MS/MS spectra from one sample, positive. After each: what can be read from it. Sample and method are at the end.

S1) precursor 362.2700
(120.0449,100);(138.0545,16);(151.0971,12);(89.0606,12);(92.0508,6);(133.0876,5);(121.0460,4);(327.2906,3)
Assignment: Likely formula C22H35NO3 ([M+H]+, ion C22H36NO3+). Likely class: Benzene and substituted derivatives. RT = 11.4 min.
Fragment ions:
- 92.0508: C6H6N+
- 120.0449: C7H6NO+
Candidates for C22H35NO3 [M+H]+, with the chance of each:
- 2-(pentadecanoylamino)benzoic acid, CCCCCCCCCCCCCCC(=O)Nc1ccccc1C(=O)O, p=0.07
- something else, p=0.93

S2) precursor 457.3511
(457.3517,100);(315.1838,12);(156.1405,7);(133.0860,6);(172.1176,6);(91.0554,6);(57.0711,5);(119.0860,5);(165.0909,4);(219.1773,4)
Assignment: Ion formula probably C24H50NaO6+. Another ion of the same compound would help confirm this. RT = 11.4 min

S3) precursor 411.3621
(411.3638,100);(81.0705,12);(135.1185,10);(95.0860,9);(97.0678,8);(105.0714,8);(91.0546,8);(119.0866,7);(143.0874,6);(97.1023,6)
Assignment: Ion formula probably C29H47O+. RT = 11.4 min.
Fragment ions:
- 81.0705: C6H9+
- 91.0546: C7H7+
- 95.0860: C7H11+
- 97.1023: C7H13+
- 105.0714: C8H9+
- 119.0866: C9H11+
- 135.1185: C10H15+
- 411.3638: precursor

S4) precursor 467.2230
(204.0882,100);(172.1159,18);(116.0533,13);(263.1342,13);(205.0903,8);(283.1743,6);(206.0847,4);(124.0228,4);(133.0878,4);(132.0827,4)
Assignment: Unknown. RT = 11.5 min

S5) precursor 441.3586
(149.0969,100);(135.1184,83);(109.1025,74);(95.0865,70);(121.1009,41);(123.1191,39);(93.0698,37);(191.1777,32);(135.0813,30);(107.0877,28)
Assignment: Small ions: 149.0969 C10H13O+, 135.0813 C9H11O+, 109.1025 C8H13+, 95.0865 C7H11+, 93.0698 C7H9+. RT = 12.1 min

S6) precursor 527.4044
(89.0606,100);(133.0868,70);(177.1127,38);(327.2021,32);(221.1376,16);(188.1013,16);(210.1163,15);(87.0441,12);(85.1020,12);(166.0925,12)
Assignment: Small ions: 133.0868 C6H13O3+, 89.0606 C4H9O2+, 87.0441 C4H7O2+, 85.1020 C6H13+. Possible markers: 133.0868 (polyethylene glycol unit), 89.0606 (polyethylene glycol unit). RT = 12.8 min

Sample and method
Sample origin: Streptomyces sp. BRA-346
Mass spectrometer: ESI-qQTOF Impact II
Method: positive mode UPLC-MS/MS
Extract: ethyl acetate crude extract
Treatment: sodium butyrate
Dose: 50 uM
Project: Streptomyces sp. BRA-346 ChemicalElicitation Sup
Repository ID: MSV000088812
